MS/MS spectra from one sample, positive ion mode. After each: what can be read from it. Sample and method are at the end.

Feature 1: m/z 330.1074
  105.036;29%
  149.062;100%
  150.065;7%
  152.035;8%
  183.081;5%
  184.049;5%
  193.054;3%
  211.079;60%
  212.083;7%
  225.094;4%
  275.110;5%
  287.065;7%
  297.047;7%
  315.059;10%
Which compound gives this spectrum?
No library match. Ranked ion formulas (unconfirmed): C16H16N3O5+ 0.10. Retention 4.4 min.

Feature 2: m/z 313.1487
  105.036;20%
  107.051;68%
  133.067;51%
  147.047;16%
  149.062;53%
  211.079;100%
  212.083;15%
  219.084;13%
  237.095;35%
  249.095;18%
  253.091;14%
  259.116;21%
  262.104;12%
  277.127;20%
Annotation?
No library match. Ranked ion formulas (unconfirmed): C16H25O4S+ 0.32. Losses from the precursor: 2 H2O to 277.127, 3 H2O to 259.116. Retention 4.2 min.

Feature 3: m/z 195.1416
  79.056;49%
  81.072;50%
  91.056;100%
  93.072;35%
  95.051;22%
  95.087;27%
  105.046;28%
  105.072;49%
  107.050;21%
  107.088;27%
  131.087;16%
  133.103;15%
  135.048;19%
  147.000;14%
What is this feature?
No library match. Formula: undetermined. Low-mass fragments fit 95.087 C7H11+, 95.051 C6H7O+, 93.072 C7H9+, 81.072 C6H9+, 79.056 C6H7+. Retention 4.7 min.

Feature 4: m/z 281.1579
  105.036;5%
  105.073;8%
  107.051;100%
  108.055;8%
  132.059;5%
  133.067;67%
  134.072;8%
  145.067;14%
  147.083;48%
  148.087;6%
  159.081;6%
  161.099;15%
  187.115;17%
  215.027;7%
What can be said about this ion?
Tentative composition C19H21O2+. Confidence 0.70. Retention 4.0 min.
Peak formulas, by exact mass: 187.115 C13H15O+ (C6H6O lost); 159.081 C11H11O+; 147.083 C10H11O+; 145.067 C10H9O+; 133.067 C9H9O+; 107.051 C7H7O+; 105.036 C7H5O+

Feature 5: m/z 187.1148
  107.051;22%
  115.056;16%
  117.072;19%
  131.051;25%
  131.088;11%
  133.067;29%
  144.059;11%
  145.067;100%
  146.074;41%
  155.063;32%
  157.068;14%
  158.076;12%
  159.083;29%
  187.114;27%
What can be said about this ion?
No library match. Formula: undetermined. Losses from the precursor: C2H4 to 159.083, C3H6 to 145.067, C4H8 to 131.051. Retention 4.0 min.

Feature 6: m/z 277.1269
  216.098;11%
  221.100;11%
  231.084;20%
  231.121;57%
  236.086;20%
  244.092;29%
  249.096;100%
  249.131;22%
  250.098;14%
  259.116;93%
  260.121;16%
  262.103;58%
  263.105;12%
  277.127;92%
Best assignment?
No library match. Ranked ion formulas (unconfirmed): C16H21O2S+ 0.31. Losses from the precursor: H2O to 259.116, CO to 249.131, C2H4 to 249.096, CH2O2 to 231.121. Retention 4.2 min.

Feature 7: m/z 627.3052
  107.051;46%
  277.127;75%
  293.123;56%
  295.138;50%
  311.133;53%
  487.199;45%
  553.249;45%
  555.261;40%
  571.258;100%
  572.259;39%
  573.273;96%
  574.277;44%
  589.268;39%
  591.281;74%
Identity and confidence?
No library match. Ranked ion formulas (unconfirmed): C32H43N4O9+ 0.10. Losses from the precursor: 2 H2O to 591.281, 3 H2O to 573.273. Retention 4.8 min.

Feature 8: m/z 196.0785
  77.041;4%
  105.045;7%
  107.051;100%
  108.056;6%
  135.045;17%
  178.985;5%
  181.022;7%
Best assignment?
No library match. Ranked ion formulas (unconfirmed): C10H14NOS+ 0.41. Retention 4.0 min.

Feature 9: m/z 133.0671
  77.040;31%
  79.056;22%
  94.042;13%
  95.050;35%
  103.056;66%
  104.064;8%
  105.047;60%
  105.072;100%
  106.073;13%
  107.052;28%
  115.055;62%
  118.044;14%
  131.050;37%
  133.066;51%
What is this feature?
Ion C9H9O+, likely [M+H]+ of C9H8O; structure open. Confidence 0.82. Retention 4.1 min.
Peak formulas, by exact mass: 133.066 precursor; 115.055 C9H7+ (H2O lost); 105.072 C8H9+ (CO lost); 103.056 C8H7+ (CH2O lost); 95.050 C6H7O+ (C3H2 lost); 79.056 C6H7+ (C3H2O lost); 77.040 C6H5+ (C3H4O lost)
Ranked candidates for C9H8O [M+H]+: cinnamaldehyde, O=CC=Cc1ccccc1, p=0.08; 3,3a-dihydroinden-4-one, O=C1C=CC=C2C=CCC12, p=0.03; 4-prop-2-enylidenecyclohexa-2,5-dien-1-one, C=CC=C1C=CC(=O)C=C1, p=0.03; none of these, p=0.86

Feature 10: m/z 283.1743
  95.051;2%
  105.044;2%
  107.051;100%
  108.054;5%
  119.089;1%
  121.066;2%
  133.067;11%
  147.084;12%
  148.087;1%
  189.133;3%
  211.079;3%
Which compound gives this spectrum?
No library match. Ranked ion formulas (unconfirmed): C16H27O2S+ 0.51. Top candidate: [M+H]+ of C16H26O2S. Under C16H27O2S+: main product ions: 147.084 C7H15OS+, 107.051 C7H7O+. Retention 4.9 min.

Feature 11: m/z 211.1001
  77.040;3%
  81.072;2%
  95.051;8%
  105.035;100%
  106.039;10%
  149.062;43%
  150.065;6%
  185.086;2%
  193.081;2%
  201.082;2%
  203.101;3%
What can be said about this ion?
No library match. Ranked ion formulas (unconfirmed): C8H19O4S+ 0.30. Low-mass fragments fit 95.051 C6H7O+. Retention 4.2 min.

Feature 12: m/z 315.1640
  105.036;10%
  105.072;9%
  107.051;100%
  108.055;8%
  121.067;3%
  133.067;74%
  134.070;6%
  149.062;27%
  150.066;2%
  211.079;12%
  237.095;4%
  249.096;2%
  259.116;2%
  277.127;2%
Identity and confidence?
Tentatively Platyphyllonol, O=C(CCc1ccc(O)cc1)CC(O)CCc1ccc(O)cc1 (C19H22O4, [M+H]+). Class: Diarylheptanoids. Confidence 0.64. Retention 4.1 min.
Peak formulas, by exact mass: 149.062 C9H9O2+; 133.067 C9H9O+; 107.051 C7H7O+; 105.072 C8H9+; 105.036 C7H5O+
Ranked candidates for C19H22O4 [M+H]+: Platyphyllonol, O=C(CCc1ccc(O)cc1)CC(O)CCc1ccc(O)cc1, p=0.64; none of these, p=0.36

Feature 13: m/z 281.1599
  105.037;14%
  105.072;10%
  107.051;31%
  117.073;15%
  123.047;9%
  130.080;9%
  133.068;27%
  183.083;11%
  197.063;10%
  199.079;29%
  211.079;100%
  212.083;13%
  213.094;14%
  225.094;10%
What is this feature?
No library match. Ranked ion formulas (unconfirmed): C16H25O2S+ 0.21. Retention 5.1 min.

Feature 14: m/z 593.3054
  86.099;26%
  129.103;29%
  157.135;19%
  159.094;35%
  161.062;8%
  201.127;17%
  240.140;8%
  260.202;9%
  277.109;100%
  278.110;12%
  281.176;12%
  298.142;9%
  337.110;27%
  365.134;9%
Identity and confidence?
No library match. Formula: undetermined. Low-mass fragments fit 86.099 C5H12N+. Often a marker: 86.099 (leucine or isoleucine immonium); isomers are possible. Retention 3.9 min.

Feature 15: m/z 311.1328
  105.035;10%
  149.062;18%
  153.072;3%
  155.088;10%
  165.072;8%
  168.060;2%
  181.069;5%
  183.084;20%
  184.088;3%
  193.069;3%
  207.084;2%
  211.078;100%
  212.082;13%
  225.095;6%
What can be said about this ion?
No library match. Ranked ion formulas (unconfirmed): C16H23O4S+ 0.53. Top candidate: [M+H]+ of C16H22O4S. Under C16H23O4S+: fragment formulas: 225.095 C12H17O2S+, 183.084 C10H15OS+, 181.069 C10H13OS+, 105.035 C7H5O+. Retention 4.4 min.

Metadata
Species: Homo sapiens
Mass spectrometer: maXis
Preparation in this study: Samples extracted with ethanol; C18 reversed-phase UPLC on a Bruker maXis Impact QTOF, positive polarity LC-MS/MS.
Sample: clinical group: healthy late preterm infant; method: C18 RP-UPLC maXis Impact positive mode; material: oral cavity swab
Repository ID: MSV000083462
